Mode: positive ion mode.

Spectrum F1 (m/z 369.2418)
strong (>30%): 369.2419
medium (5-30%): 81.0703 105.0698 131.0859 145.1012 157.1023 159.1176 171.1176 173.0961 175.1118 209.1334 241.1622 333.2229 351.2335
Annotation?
Composition C24H33O3+; not identified further. This scan alone may not settle the call. Retention 289 s.

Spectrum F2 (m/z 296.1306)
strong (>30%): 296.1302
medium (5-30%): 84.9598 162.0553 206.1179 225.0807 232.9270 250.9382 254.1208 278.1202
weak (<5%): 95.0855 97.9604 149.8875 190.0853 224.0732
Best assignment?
Losses from the precursor: H2O to 278.1202, C2H2O to 254.1208. Fragments with one fitting formula: 95.0855 C7H11+. No confident formula. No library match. Retention 290 s.

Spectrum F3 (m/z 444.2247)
strong (>30%): 148.0732 [C7H11NNaO+] 202.0834 [C10H13NNaO2+] 315.1656 444.2252 [C25H31N3NaO3+ precursor]
medium (5-30%): 95.0855 [C7H11+] 130.0647 [C9H8N+] 215.1803 252.0718 319.1406 [C18H20N2NaO2+] 327.1663 [C17H24N2NaO3+]
weak (<5%): 54.0799 74.8786 109.1014 [C8H13+] 133.9171
Which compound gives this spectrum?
Tentative composition C25H31N3NaO3+. Class: Indoles and derivatives. (p = 0.89). Retention 293 s.

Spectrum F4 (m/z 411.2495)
strong (>30%): 411.2494 [C24H36NaO4+ precursor]
medium (5-30%): 81.0703 [C6H9+] 95.0852 [C7H11+] 107.0859 [C8H11+] 135.9478 143.0856 [C11H11+] 159.1165 [C12H15+] 173.1315 [C13H17+] 187.1475 [C14H19+] 189.1643 [C14H21+] 199.1478 [C15H19+] 407.9628
Which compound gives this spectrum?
Tentative composition C24H36NaO4+. (p = 0.71). Retention 294 s.
Ranked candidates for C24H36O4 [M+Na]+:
  CC(=O)C12OC(C)(C)OC1CC1C3CC=C4CC(O)CCC4(C)C3CCC12C 17%
  other 83%

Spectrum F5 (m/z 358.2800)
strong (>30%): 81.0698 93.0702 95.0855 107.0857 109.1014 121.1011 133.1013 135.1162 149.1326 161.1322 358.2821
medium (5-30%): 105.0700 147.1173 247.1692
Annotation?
Fragments with one fitting formula: 149.1326 C11H17+, 135.1162 C10H15+, 133.1013 C10H13+, 121.1011 C9H13+, 109.1014 C8H13+, 107.0857 C8H11+, 105.0700 C8H9+, 95.0855 C7H11+, 93.0702 C7H9+, 81.0698 C6H9+. No confident formula. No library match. Retention 297 s.

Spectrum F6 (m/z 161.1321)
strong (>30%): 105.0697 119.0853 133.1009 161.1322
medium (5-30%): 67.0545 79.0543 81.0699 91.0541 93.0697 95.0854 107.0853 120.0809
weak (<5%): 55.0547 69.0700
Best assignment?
Losses from the precursor: C2H4 to 133.1009, C3H6 to 119.0853, C4H8 to 105.0697, C5H8 to 93.0697. Ranked ion formulas (unconfirmed): C12H17+ (score 0.90, explains 85%). Assuming C12H17+: assigned ions: 133.1009 C10H13+, 119.0853 C9H11+, 107.0853 C8H11+, 105.0697 C8H9+, 95.0854 C7H11+, 93.0697 C7H9+, 91.0541 C7H7+, 81.0699 C6H9+, 79.0543 C6H7+, 69.0700 C5H9+, 67.0545 C5H7+, 55.0547 C4H7+. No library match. Retention 310 s.

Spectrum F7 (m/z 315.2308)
strong (>30%): 85.0648 [C5H9O+] 315.2304 [C21H31O2+ precursor]
medium (5-30%): 102.9404 147.1170 [C11H15+] 198.8182 205.1225 [C13H17O2+] 215.1423 [C15H19O+] 223.1475 261.8627 279.2079 290.7534 296.7060 297.2204 [C21H29O+]
Annotation?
Composition C21H31O2+; not identified further. Class: Steroids and steroid derivatives. (p = 1.00). Retention 318 s.
Ranked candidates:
  Alfaxalone, CC(=O)C1CCC2C3CCC4CC(O)CCC4(C)C3C(=O)CC12C as [M+H-H2O]+ 30%
  7-Dehydropregnenolone, CC(=O)C1CCC2C3=CC=C4CC(O)CCC4(C)C3CCC12C as [M+H]+ 25%
  other 45%

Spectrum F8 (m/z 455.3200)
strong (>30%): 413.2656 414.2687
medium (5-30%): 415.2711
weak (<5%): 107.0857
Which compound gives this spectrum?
Tentative composition C22H47O9+. The call may need more than this one scan. Some main peaks are unassigned, so the spectrum may be mixed. Retention 325 s.

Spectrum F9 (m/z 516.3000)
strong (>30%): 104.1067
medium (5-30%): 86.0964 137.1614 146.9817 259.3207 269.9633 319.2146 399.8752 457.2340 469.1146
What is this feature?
Fragments with one fitting formula: 104.1067 C5H14NO+, 86.0964 C5H12N+. Often a marker: 104.1067 (choline); isomers are possible. Ranked ion formulas (unconfirmed): C22H46NO12+ (score 0.14, explains 51%). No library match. Retention 350 s.

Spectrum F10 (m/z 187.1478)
strong (>30%): 88.0214 145.1006 [C11H13+] 187.1473 [C14H19+ precursor]
medium (5-30%): 55.0498 101.9218 122.9642 131.0851 [C10H11+] 159.1166 [C12H15+]
weak (<5%): 58.0143 78.0558
Which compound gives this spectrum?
Composition C14H19+; not identified further. This scan alone may not settle the call. (p = 0.98). Retention 353 s.

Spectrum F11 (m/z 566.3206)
strong (>30%): 86.0963 [C5H12N+] 146.9815 [C2H5NaO4P+] 507.2468 [C25H41NaO7P+]
medium (5-30%): 67.0547 [C5H7+] 79.0543 [C6H7+] 81.0698 [C6H9+] 91.0541 [C7H7+] 93.0698 [C7H9+] 95.0854 [C7H11+] 104.1068 [C5H14NO+] 119.0848 [C9H11+] 361.2747 383.2550 566.3227 [C28H50NNaO7P+ precursor]
What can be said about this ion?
Ion C28H50NNaO7P+, likely [M+Na]+ of C28H50NO7P; structure open. Class: Glycerophospholipids. (p = 0.98). Retention 358 s.

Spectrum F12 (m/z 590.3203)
strong (>30%): 86.0961 [C5H12N+] 146.9813 [C2H5NaO4P+]
medium (5-30%): 67.0544 [C5H7+] 79.0542 [C6H7+] 104.1068 [C5H14NO+] 105.0706 [C8H9+] 225.8028 235.8050 385.2729 [C25H37O3+] 407.2566 531.2449 533.9678
weak (<5%): 78.8891
What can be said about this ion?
Tentatively the lipid LPC 22:6 (C30H50NO7P, [M+Na]+). (p = 0.58). Retention 359 s.

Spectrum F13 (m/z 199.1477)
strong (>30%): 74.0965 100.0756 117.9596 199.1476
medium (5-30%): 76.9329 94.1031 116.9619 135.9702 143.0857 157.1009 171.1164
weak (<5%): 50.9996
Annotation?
Composition C15H19+; not identified further. This scan alone may not settle the call. Some main peaks are unassigned, so the spectrum may be mixed. Retention 368 s.

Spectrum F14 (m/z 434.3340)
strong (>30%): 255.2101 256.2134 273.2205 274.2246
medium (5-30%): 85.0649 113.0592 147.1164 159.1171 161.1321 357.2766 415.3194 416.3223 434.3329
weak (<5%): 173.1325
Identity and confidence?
Tentative composition C27H45O4+. The selected precursor is its M+1 isotope peak. (p = 0.57). Retention 388 s.

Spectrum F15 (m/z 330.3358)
strong (>30%): 312.2893 330.3358 [C20H44NO2+ precursor]
medium (5-30%): 60.0448 [C2H6NO+] 81.0697 [C6H9+] 95.0856 [C7H11+] 252.2689 [C17H34N+] 270.2789 [C17H36NO+] 294.2771
weak (<5%): 67.0546 [C5H7+] 70.0655 [C4H8N+] 76.0396 [C2H6NO2+] 88.0760 [C4H10NO+] 106.0860 [C4H12NO2+] 313.2931
Annotation?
Composition C20H44NO2+; not identified further. (p = 0.95). Retention 391 s.

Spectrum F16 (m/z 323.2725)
strong (>30%): 323.2727 [C24H35+ precursor]
medium (5-30%): 81.0699 [C6H9+] 95.0854 [C7H11+] 105.0697 [C8H9+] 109.1010 [C8H13+] 149.1322 [C11H17+] 159.1166 [C12H15+] 161.1321 [C12H17+] 187.1474 [C14H19+] 199.1477 [C15H19+] 213.1639 [C16H21+] 227.1791 [C17H23+] 264.2679 267.2100 [C20H27+]
Identity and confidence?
Tentative composition C24H35+. This scan alone may not settle the call. (p = 0.82). Retention 402 s.

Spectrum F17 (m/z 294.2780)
strong (>30%): 56.0499 [C3H6N+] 252.2680 [C17H34N+]
medium (5-30%): 67.0545 [C5H7+] 69.0701 [C5H9+] 81.0699 [C6H9+] 83.0856 [C6H11+] 95.0854 [C7H11+] 109.1011 [C8H13+] 253.2716 294.2783 [C19H36NO+ precursor]
weak (<5%): 97.1011 123.1168
What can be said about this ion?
Tentative composition C19H36NO+. (p = 0.77). Retention 408 s.
Ranked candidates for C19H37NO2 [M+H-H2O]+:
  CCCCCCCCCCCCC=CC(O)C(C)NC(C)=O (in silico) 10%
  CCCCCCCCCCCCCC=CC(O)CNC(C)=O (in silico) 4%
  other 86%

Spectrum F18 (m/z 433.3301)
strong (>30%): 255.2101 [C19H27+] 273.2207 [C19H29O+]
medium (5-30%): 85.0647 [C5H9O+] 113.0598 [C6H9O2+] 147.1166 [C11H15+] 159.1165 [C12H15+] 161.1322 [C12H17+] 173.1326 [C13H17+] 256.2132 274.2242 357.2765 415.3202 [C27H43O3+] 433.3303 [C27H45O4+ precursor]
weak (<5%): 145.1011 [C11H13+]
Best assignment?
Tentatively Barbourgenin, CC1C2C(CC3C4CCC5CC(O)CCC5(C)C4CCC32C)OC12CCC(CO)CO2 or a related isomer (C27H44O4, [M+H]+). (p = 0.50). Retention 410 s.

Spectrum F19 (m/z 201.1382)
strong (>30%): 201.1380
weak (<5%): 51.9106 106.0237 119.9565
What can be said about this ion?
Composition C13H17N2+; not identified further. This scan alone may not settle the call. Retention 413 s.

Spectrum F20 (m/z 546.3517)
strong (>30%): 104.1069 [C5H14NO+] 487.2756
medium (5-30%): 55.9947 73.0528 82.0737 85.0047 86.0965 [C5H12N+] 146.9812 [C2H5NaO4P+] 511.1411
weak (<5%): 54.9780 [NaO2+]
Which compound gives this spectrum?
Tentatively the lipid LPC 18:0 (C26H54NO7P, [M+Na]+). (p = 0.61). Retention 413 s.

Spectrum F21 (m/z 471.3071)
strong (>30%): 397.2703 [C24H38NaO3+] 471.3046 [C27H44NaO5+ precursor]
medium (5-30%): 252.2337 273.0481
weak (<5%): 51.0218
What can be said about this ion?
Tentative composition C27H44NaO5+. (p = 0.81). Retention 420 s.

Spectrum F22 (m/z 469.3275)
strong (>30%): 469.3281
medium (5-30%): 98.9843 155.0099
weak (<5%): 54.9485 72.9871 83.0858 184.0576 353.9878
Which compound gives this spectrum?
Fragments with one fitting formula: 83.0858 C6H11+. Ranked ion formulas (unconfirmed): C23H50O7P+ (score 0.37, explains 66%). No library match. Retention 421 s.

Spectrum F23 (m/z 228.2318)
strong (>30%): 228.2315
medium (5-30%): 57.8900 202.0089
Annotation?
Tentative composition C14H30NO+. This scan alone may not settle the call. Retention 431 s.

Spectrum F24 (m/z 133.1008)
strong (>30%): 89.0017 105.0697 [C8H9+] 133.1009 [C10H13+ precursor]
medium (5-30%): 88.9972 91.0544 [C7H7+]
weak (<5%): 57.8953 64.9278 69.9730 81.8682 98.0070 117.9595
Best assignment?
Ion C10H13+, likely [M+H-H2O]+ of C10H14O; structure open. This scan alone may not settle the call. (p = 0.89). Retention 459 s.
Ranked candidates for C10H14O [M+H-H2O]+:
  4-tert-Butylphenol, CC(C)(C)c1ccc(O)cc1 12%
  p-Cymen-8-ol, Cc1ccc(C(C)(C)O)cc1 4%
  Cuminyl alcohol, CC(C)c1ccc(CO)cc1 3%
  other 81%

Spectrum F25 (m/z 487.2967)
strong (>30%): 57.0703 [C4H9+] 263.0457 [C13H12O4P+] 319.1100 [C17H20O4P+] 375.1716 [C21H28O4P+]
medium (5-30%): 431.2322
Best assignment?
Tentatively CC(C)(C)c1cc2c(c(C(C)(C)C)c1)OP(=O)(O)Oc1c(cc(C(C)(C)C)cc1C(C)(C)C)C2 (C29H43O4P, [M+H]+). Class: Organic phosphoric acids and derivatives. (p = 0.53). Retention 466 s.
Ranked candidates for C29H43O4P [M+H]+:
  CC(C)(C)c1cc2c(c(C(C)(C)C)c1)OP(=O)(O)Oc1c(cc(C(C)(C)C)cc1C(C)(C)C)C2 53%
  CC(C)(C)c1ccc2c(C(C)(C)C)c1Cc1c(C(C)(C)C)ccc(c1C(C)(C)C)OP(=O)(O)O2 4%
  COP1(=O)Oc2c(cc(C(C)(C)C)cc2C(C)(C)C)-c2cc(C(C)(C)C)cc(C(C)(C)C)c2O1 4%
  CC(C)(C)c1cc2c(c(C(C)(C)C)c1)Cc1c(cc(C(C)(C)C)cc1C(C)(C)C)OP(=O)(O)O2 4%
  other 35%

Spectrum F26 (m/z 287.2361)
strong (>30%): 105.0701 [C8H9+] 269.2247 287.2364 [C20H31O+ precursor]
medium (5-30%): 57.0704 [C4H9+] 71.0857 [C5H11+] 117.0698 [C9H9+] 131.0859 [C10H11+] 145.1013 [C11H13+] 175.1109 [C12H15O+] 185.1314 [C14H17+] 267.8271
What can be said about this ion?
Composition C20H31O+; not identified further. Class: Fatty Acyls. (p = 1.00). Retention 468 s.

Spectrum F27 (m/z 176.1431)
strong (>30%): 176.1429 [C12H18N+ precursor]
medium (5-30%): 134.0962 [C9H12N+] 153.9373
weak (<5%): 75.8722 107.0852 [C8H11+] 109.0259 133.1006 [C10H13+] 134.0703 135.0434 135.0546 142.0765 145.0350
Identity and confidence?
Composition C12H18N+; not identified further. This scan alone may not settle the call. (p = 0.96). Retention 472 s.

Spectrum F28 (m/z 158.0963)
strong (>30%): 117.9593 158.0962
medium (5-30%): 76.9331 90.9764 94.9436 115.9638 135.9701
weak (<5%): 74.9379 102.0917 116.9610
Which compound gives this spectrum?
Reads as inorganic or metal-containing ion. (p = 0.80). Retention 491 s.

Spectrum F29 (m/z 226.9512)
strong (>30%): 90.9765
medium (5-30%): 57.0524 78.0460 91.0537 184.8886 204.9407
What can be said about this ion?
Reads as inorganic or metal-containing ion. (p = 0.65). Retention 522 s.

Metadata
Organism or sample type: Rattus
Acquired on: Q Exactive
Preparation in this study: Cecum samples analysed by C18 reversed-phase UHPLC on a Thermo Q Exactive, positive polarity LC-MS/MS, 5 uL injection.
Material: cecum
Method: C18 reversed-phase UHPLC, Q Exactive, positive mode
Study: SEED - Rat Cecum
Tags: SEED, CMI, rat, cecum
